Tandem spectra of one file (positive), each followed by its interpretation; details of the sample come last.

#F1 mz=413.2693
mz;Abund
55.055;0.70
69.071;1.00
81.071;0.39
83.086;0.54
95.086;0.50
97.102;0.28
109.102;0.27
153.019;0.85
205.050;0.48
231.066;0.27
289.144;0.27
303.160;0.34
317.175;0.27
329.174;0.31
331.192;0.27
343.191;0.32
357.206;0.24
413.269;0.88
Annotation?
By mass alone: 109.102 C8H13+, 97.102 C7H13+, 95.086 C7H11+, 83.086 C6H11+, 81.071 C6H9+, 69.071 C5H9+. Formula: undetermined. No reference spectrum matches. Retention 8.0 min.

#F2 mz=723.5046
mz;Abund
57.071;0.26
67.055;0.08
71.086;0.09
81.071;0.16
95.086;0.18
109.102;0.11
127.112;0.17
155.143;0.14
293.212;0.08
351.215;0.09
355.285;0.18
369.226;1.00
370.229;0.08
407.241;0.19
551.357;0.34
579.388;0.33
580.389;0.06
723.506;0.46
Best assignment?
By mass alone: 155.143 C10H19O+, 127.112 C8H15O+, 109.102 C8H13+, 95.086 C7H11+, 81.071 C6H9+, 71.086 C5H11+, 67.055 C5H7+. Formula: undetermined. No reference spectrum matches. Retention 8.0 min.

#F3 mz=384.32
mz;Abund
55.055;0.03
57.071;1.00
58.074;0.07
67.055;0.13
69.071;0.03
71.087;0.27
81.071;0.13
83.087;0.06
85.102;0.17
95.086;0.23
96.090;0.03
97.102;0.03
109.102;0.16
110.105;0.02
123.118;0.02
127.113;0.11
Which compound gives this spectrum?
Tentative composition C23H43O4+. What was isolated is the M+1 isotope of that ion. Retention 8.1 min.

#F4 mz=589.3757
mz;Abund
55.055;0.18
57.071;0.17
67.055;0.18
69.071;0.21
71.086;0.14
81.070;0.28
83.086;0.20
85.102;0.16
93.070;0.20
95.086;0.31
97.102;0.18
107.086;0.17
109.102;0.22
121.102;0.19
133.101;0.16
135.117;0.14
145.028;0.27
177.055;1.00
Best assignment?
By mass alone: 135.117 C10H15+, 133.101 C10H13+, 109.102 C8H13+, 107.086 C8H11+, 97.102 C7H13+, 95.086 C7H11+, 93.070 C7H9+, 85.102 C6H13+, 83.086 C6H11+, 81.070 C6H9+, 71.086 C5H11+, 69.071 C5H9+, 67.055 C5H7+, 57.071 C4H9+, 55.055 C4H7+. Formula: undetermined. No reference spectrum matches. Retention 8.1 min.

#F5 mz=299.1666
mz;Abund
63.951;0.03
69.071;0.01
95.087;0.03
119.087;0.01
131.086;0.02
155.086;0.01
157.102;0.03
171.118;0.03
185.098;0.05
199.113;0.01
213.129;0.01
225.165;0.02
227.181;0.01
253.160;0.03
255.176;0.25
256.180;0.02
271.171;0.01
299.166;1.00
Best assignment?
By mass alone: 171.118 C13H15+, 131.086 C10H11+. Formula: undetermined. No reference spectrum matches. Retention 8.1 min.

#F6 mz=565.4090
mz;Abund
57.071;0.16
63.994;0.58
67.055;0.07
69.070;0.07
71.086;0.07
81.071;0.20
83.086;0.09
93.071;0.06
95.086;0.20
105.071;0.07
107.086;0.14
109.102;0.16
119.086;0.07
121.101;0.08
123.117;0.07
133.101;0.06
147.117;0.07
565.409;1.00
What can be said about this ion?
By mass alone: 147.117 C11H15+, 123.117 C9H15+, 119.086 C9H11+, 109.102 C8H13+, 107.086 C8H11+, 105.071 C8H9+, 95.086 C7H11+, 93.071 C7H9+, 83.086 C6H11+, 81.071 C6H9+, 71.086 C5H11+, 69.070 C5H9+, 67.055 C5H7+. Formula: undetermined. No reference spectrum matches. Retention 8.1 min.

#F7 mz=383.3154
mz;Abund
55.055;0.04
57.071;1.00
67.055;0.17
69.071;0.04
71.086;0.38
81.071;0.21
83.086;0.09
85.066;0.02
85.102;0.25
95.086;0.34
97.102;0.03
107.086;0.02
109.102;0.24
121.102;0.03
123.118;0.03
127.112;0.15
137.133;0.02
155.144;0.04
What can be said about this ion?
By mass alone: 127.112 C8H15O+, 109.102 C8H13+, 95.086 C7H11+, 85.102 C6H13+, 83.086 C6H11+, 81.071 C6H9+, 71.086 C5H11+. Formula: undetermined. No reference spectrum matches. Retention 8.1 min.

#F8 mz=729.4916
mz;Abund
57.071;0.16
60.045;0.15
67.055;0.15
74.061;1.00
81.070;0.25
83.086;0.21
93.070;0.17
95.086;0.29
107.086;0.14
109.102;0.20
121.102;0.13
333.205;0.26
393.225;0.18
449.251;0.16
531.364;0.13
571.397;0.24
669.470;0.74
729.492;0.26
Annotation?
By mass alone: 109.102 C8H13+, 107.086 C8H11+, 95.086 C7H11+, 93.070 C7H9+, 83.086 C6H11+, 81.070 C6H9+, 74.061 C3H8NO+, 67.055 C5H7+, 60.045 C2H6NO+, 57.071 C4H9+. Formula: undetermined. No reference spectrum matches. Retention 8.1 min.

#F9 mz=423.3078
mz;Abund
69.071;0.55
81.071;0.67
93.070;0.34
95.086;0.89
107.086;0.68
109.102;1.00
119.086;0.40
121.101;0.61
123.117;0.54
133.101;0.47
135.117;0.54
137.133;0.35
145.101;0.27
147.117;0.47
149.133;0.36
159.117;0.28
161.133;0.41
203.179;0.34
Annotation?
By mass alone: 161.133 C12H17+, 159.117 C12H15+, 149.133 C11H17+, 147.117 C11H15+, 145.101 C11H13+, 137.133 C10H17+, 135.117 C10H15+, 133.101 C10H13+, 123.117 C9H15+, 119.086 C9H11+, 109.102 C8H13+, 107.086 C8H11+, 95.086 C7H11+, 93.070 C7H9+, 81.071 C6H9+, 69.071 C5H9+. Formula: undetermined. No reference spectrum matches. Retention 8.2 min.

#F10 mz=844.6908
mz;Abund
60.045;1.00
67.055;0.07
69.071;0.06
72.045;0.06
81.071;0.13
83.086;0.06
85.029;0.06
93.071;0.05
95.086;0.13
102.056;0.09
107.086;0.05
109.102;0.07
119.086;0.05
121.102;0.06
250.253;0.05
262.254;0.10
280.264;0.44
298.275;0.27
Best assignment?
By mass alone: 109.102 C8H13+, 107.086 C8H11+, 102.056 C4H8NO2+, 95.086 C7H11+, 85.029 C4H5O2+, 83.086 C6H11+, 81.071 C6H9+, 72.045 C3H6NO+, 69.071 C5H9+, 67.055 C5H7+. Formula: undetermined. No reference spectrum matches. Retention 8.2 min.

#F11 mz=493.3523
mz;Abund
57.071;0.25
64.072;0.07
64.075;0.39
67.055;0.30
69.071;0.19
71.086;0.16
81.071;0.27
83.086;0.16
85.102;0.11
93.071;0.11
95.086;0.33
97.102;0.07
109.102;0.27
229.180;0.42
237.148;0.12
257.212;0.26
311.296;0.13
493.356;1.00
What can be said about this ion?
By mass alone: 109.102 C8H13+, 95.086 C7H11+, 93.071 C7H9+, 85.102 C6H13+, 83.086 C6H11+, 81.071 C6H9+, 71.086 C5H11+, 69.071 C5H9+, 67.055 C5H7+. Formula: undetermined. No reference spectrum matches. Retention 8.2 min.

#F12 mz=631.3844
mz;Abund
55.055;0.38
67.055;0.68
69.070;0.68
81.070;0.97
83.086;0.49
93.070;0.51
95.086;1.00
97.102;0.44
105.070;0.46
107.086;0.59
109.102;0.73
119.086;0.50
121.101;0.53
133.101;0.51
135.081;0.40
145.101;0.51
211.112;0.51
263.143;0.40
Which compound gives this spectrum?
By mass alone: 145.101 C11H13+, 135.081 C9H11O+, 133.101 C10H13+, 119.086 C9H11+, 109.102 C8H13+, 107.086 C8H11+, 105.070 C8H9+, 97.102 C7H13+, 95.086 C7H11+, 93.070 C7H9+, 83.086 C6H11+, 81.070 C6H9+, 69.070 C5H9+, 67.055 C5H7+, 55.055 C4H7+. Formula: undetermined. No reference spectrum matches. Retention 8.3 min.

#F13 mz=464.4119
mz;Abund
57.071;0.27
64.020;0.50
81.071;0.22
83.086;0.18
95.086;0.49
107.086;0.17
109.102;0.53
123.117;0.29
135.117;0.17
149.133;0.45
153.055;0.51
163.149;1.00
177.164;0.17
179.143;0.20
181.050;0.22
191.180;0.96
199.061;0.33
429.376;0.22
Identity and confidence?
By mass alone: 163.149 C12H19+, 153.055 C8H9O3+, 149.133 C11H17+, 135.117 C10H15+, 123.117 C9H15+, 109.102 C8H13+, 107.086 C8H11+, 95.086 C7H11+, 83.086 C6H11+, 81.071 C6H9+. Formula: undetermined. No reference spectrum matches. Retention 8.4 min.

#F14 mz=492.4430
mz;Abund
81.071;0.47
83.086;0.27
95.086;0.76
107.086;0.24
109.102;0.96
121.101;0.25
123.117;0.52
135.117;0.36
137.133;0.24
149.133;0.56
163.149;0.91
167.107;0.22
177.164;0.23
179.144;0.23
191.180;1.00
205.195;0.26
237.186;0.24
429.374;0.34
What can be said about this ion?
By mass alone: 167.107 C10H15O2+, 163.149 C12H19+, 149.133 C11H17+, 137.133 C10H17+, 135.117 C10H15+, 123.117 C9H15+, 109.102 C8H13+, 107.086 C8H11+, 95.086 C7H11+, 83.086 C6H11+, 81.071 C6H9+. Formula: undetermined. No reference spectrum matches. Retention 8.4 min.

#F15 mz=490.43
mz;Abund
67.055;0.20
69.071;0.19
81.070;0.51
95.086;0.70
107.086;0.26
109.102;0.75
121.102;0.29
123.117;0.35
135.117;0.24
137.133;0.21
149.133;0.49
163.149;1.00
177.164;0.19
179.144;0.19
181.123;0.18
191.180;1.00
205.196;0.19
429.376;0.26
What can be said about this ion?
By mass alone: 163.149 C12H19+, 149.133 C11H17+, 137.133 C10H17+, 135.117 C10H15+, 123.117 C9H15+, 109.102 C8H13+, 107.086 C8H11+, 95.086 C7H11+, 81.070 C6H9+, 69.071 C5H9+, 67.055 C5H7+. Formula: undetermined. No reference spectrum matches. Retention 8.4 min.

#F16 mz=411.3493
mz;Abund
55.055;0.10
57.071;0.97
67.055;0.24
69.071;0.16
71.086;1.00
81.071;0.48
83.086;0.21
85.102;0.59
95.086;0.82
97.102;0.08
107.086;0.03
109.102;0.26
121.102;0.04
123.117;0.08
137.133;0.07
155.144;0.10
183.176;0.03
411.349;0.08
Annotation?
By mass alone: 155.144 C10H19O+, 137.133 C10H17+, 123.117 C9H15+, 109.102 C8H13+, 97.102 C7H13+, 95.086 C7H11+. Formula: undetermined. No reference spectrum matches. Retention 8.5 min.

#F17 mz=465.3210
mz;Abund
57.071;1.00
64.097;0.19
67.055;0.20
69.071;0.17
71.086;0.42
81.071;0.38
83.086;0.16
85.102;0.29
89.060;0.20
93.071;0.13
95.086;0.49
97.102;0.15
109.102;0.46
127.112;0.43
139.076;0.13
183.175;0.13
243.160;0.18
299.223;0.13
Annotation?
By mass alone: 139.076 C8H11O2+, 127.112 C8H15O+, 109.102 C8H13+, 97.102 C7H13+, 95.086 C7H11+, 93.071 C7H9+, 89.060 C4H9O2+, 85.102 C6H13+, 83.086 C6H11+, 81.071 C6H9+, 71.086 C5H11+. Formula: undetermined. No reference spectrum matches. Retention 8.5 min.

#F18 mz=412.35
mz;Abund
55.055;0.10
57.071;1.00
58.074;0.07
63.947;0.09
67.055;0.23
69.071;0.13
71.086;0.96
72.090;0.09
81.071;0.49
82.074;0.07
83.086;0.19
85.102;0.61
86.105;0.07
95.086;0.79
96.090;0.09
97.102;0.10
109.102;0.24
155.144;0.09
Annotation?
The ion is C25H47O4+. What was isolated is the M+1 isotope of that ion. Retention 8.5 min.

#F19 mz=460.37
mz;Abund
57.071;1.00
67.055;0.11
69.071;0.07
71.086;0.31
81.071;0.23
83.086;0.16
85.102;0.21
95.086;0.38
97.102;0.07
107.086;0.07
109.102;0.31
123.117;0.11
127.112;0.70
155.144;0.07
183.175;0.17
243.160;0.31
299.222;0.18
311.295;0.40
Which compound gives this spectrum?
By mass alone: 155.144 C10H19O+, 127.112 C8H15O+, 123.117 C9H15+, 109.102 C8H13+, 107.086 C8H11+, 97.102 C7H13+, 95.086 C7H11+, 85.102 C6H13+, 83.086 C6H11+, 81.071 C6H9+, 71.086 C5H11+, 67.055 C5H7+. Formula: undetermined. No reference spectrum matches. Retention 8.5 min.

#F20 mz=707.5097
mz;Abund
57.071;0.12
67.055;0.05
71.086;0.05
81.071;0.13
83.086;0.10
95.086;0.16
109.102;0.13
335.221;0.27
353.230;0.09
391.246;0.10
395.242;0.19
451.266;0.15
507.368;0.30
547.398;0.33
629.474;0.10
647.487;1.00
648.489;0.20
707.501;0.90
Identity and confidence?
By mass alone: 109.102 C8H13+, 95.086 C7H11+, 83.086 C6H11+, 81.071 C6H9+, 71.086 C5H11+, 67.055 C5H7+. Formula: undetermined. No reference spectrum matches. Retention 8.5 min.

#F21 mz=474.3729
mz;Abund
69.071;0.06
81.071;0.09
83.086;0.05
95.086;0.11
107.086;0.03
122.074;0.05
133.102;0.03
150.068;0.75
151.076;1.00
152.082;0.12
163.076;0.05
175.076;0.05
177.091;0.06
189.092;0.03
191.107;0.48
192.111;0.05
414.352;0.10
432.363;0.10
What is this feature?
By mass alone: 151.076 C9H11O2+, 95.086 C7H11+, 83.086 C6H11+, 69.071 C5H9+. Formula: undetermined. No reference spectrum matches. Retention 8.5 min.

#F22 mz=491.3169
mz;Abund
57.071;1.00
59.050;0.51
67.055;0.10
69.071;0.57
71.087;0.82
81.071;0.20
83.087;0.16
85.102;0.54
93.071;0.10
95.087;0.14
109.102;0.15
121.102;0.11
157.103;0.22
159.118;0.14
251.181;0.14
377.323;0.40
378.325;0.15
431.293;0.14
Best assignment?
Formula: undetermined. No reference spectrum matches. Retention 8.5 min.

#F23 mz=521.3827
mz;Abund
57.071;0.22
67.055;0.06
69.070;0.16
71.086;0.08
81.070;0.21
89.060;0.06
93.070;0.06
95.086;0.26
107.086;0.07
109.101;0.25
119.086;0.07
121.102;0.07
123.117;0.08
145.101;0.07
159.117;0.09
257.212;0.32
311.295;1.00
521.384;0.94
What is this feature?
By mass alone: 159.117 C12H15+, 145.101 C11H13+, 123.117 C9H15+, 119.086 C9H11+, 109.101 C8H13+, 107.086 C8H11+, 95.086 C7H11+, 93.070 C7H9+, 89.060 C4H9O2+, 81.070 C6H9+, 71.086 C5H11+, 69.070 C5H9+, 67.055 C5H7+, 57.071 C4H9+. Formula: undetermined. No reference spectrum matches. Retention 8.6 min.

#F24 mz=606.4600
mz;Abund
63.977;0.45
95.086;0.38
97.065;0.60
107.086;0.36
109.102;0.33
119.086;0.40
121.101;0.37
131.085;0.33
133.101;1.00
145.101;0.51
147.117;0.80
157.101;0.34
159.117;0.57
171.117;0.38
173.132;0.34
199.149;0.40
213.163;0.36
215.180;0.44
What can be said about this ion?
Tentative composition C40H61O4+. What was isolated is the M+1 isotope of that ion. Retention 8.6 min.

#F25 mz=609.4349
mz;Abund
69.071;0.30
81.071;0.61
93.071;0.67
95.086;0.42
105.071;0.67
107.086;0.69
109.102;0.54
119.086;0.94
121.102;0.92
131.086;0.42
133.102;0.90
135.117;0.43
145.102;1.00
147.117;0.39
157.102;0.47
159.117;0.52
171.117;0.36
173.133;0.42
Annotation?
By mass alone: 173.133 C13H17+, 171.117 C13H15+, 159.117 C12H15+, 157.102 C12H13+, 147.117 C11H15+, 145.102 C11H13+, 135.117 C10H15+, 133.102 C10H13+, 131.086 C10H11+, 119.086 C9H11+, 109.102 C8H13+, 107.086 C8H11+, 105.071 C8H9+, 95.086 C7H11+, 93.071 C7H9+, 81.071 C6H9+. Formula: undetermined. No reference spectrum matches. Retention 8.7 min.

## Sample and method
Sample origin: Euphorbiaceae
Mass spectrometer: Q-Exactive Plus
Preparation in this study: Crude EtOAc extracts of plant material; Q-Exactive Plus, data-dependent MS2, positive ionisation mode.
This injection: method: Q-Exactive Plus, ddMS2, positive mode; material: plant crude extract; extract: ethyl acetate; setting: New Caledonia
Study: New Caledonian Euphorbiaceae part1
